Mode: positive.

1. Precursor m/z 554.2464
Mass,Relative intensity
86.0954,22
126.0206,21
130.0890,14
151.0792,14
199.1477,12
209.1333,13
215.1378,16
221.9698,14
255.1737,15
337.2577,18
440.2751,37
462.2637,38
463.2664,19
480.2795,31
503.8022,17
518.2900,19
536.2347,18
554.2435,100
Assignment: Losses from the precursor: H2O to 536.2347. Low-mass fragments fit 86.0954 C5H12N+. Often a marker: 86.0954 (leucine or isoleucine immonium); isomers are possible. Retention time: 280 s.

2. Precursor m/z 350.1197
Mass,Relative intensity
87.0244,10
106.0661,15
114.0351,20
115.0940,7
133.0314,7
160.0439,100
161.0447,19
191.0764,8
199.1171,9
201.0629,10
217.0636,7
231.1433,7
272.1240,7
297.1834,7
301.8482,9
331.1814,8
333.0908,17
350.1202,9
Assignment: Tentatively Ampicillin, CC1(C)SC2C(NC(=O)C(N)c3ccccc3)C(=O)N2C1C(=O)O or a related isomer (C16H19N3O4S, [M+H]+). Retention time: 281 s.
Fragment ions: 106.0661 C7H8N+; 133.0314 C5H9O2S+; 160.0439 C6H10NO2S+; 217.0636 C8H13N2O3S+; 272.1240 C15H18N3S+; 333.0908 C16H17N2O4S+; 350.1202 precursor
Structure candidates for C16H19N3O4S [M+H]+, most likely first: Ampicillin, CC1(C)SC2C(NC(=O)C(N)c3ccccc3)C(=O)N2C1C(=O)O, p=57%; not listed, p=43%

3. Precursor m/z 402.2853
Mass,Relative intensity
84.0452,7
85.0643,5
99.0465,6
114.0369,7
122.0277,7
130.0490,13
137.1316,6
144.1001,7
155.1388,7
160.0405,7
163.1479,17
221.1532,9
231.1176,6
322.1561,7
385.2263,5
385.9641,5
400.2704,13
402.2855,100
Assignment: Composition C21H40NO6+; not identified further. This scan alone may not settle the call. Retention time: 281 s.

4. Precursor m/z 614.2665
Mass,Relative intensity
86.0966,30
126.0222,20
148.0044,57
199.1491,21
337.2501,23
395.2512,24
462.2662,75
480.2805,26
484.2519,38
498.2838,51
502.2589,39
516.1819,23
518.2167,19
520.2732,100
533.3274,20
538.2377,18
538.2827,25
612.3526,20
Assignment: Low-mass fragments fit 86.0966 C5H12N+. Often a marker: 86.0966 (leucine or isoleucine immonium); isomers are possible. Retention time: 282 s.

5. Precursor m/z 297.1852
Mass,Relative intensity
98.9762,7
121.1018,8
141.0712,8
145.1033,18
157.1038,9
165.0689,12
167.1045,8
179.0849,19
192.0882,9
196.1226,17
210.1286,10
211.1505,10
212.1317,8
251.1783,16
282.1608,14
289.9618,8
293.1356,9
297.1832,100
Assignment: Ion formula probably C20H25O2+. Retention time: 285 s.

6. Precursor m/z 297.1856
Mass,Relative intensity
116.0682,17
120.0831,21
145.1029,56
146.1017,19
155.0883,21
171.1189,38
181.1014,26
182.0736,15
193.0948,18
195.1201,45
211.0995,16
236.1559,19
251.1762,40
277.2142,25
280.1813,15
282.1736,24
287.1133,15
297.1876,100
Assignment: Ion formula probably C20H25O2+. Much of the strong signal is not assigned to this ion. Retention time: 287 s.

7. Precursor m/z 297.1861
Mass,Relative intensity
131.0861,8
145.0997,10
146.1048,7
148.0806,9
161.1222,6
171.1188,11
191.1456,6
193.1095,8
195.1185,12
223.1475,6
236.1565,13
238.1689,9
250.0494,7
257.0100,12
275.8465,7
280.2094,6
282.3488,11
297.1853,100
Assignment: Composition C20H25O2+; not identified further. This scan alone may not settle the call. Retention time: 289 s.

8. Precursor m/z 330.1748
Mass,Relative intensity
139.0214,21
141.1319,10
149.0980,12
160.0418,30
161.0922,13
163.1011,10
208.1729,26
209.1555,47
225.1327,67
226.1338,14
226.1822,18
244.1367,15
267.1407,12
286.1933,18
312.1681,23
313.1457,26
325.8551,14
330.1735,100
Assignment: Ion formula probably C16H28NO4S+. This scan alone may not settle the call. Retention time: 295 s.
Fragment ions: 139.0214 C7H7OS+; 149.0980 C7H17OS+; 160.0418 C6H10NO2S+; 209.1555 C13H21O2+; 225.1327 C13H21OS+; 226.1822 C13H24NO2+; 244.1367 C12H22NO2S+; 267.1407 C15H23O2S+; 313.1457 C16H25O4S+; 330.1735 precursor

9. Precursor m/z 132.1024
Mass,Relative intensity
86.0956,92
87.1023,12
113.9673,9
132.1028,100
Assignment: Tentatively Leucine, CC(C)CC(N)C(=O)O or a related isomer (C6H13NO2, [M+H]+). Retention time: 295 s.
Fragment ions: 86.0956 C5H12N+; 132.1028 precursor
Structure candidates for C6H13NO2 [M+H]+, most likely first: Leucine, CC(C)CC(N)C(=O)O, p=61%; Isoleucine, CCC(C)C(N)C(=O)O, p=7%; not listed, p=32%

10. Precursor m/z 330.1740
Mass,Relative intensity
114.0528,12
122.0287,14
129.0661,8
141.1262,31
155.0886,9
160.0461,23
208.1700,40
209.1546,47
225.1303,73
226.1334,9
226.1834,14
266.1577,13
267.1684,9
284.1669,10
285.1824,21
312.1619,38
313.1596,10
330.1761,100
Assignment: Ion formula probably C16H28NO4S+. Retention time: 296 s.
Fragment ions: 122.0287 C3H8NO2S+; 141.1262 C9H17O+; 155.0886 C9H15S+; 208.1700 C13H22NO+; 209.1546 C13H21O2+; 225.1303 C13H21OS+; 266.1577 C15H24NOS+; 284.1669 C15H26NO2S+; 312.1619 C16H26NO3S+; 330.1761 precursor

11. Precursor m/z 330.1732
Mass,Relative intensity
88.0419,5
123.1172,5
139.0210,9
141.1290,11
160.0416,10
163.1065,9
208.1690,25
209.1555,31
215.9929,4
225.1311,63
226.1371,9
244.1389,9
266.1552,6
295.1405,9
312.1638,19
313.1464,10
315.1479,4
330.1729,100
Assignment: Likely formula C16H27NO4S ([M+H]+, ion C16H28NO4S+). Likely class: Carboxylic acids and derivatives. Retention time: 297 s.
Fragment ions: 123.1172 C9H15+; 139.0210 C7H7OS+; 141.1290 C9H17O+; 160.0416 C6H10NO2S+; 208.1690 C13H22NO+; 209.1555 C13H21O2+; 225.1311 C13H21OS+; 244.1389 C12H22NO2S+; 266.1552 C15H24NOS+; 312.1638 C16H26NO3S+; 313.1464 C16H25O4S+; 330.1729 precursor

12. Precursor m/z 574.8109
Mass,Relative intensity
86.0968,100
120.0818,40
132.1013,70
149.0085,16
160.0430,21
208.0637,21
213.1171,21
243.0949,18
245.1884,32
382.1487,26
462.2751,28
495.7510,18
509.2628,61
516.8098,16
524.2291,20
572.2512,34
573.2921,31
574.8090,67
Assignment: Low-mass fragments fit 86.0968 C5H12N+. Often a marker: 86.0968 (leucine or isoleucine immonium); isomers are possible. Retention time: 297 s.

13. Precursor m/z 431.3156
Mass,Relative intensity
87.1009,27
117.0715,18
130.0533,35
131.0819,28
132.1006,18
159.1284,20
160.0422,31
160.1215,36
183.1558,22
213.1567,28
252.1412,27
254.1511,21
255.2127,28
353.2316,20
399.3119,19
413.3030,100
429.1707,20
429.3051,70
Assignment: Composition C27H43O4+; not identified further. This scan alone may not settle the call. Much of the strong signal is not assigned to this ion. Retention time: 298 s.

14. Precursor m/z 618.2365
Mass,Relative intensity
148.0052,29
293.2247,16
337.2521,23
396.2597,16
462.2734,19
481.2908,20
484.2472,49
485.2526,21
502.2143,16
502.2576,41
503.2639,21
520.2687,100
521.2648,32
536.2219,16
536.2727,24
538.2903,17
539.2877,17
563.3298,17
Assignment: Ion formula probably C26H45NNaO10S2+. Retention time: 299 s.
Fragment ions: 520.2687 C26H43NNaO6S+; 539.2877 C26H44NaO10+

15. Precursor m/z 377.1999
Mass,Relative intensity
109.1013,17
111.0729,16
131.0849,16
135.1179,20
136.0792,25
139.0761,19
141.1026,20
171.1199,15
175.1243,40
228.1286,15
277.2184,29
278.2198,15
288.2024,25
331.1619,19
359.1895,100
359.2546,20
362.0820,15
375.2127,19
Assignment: Losses from the precursor: H2O to 359.1895. Low-mass fragments fit 135.1179 C10H15+. Ranked ion formulas (unconfirmed): C19H29N4O2S+ 0.20. Retention time: 300 s.

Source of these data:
Sample origin: Mus musculus
MS platform: maXis
Run details: antibiotics: ampicillin, vancomycin, neomycin, metronidazole; extract: ethanol-water (9:1); health: NASH, obesity, HCC,CD8KO, ABX; treatment: high-fat diet; time: 11 months; strain: C57Bl/6; material: feces; genotype: Cd8a knockout; method: reverse phase C18, ESI positive, maXis Impact HD
Data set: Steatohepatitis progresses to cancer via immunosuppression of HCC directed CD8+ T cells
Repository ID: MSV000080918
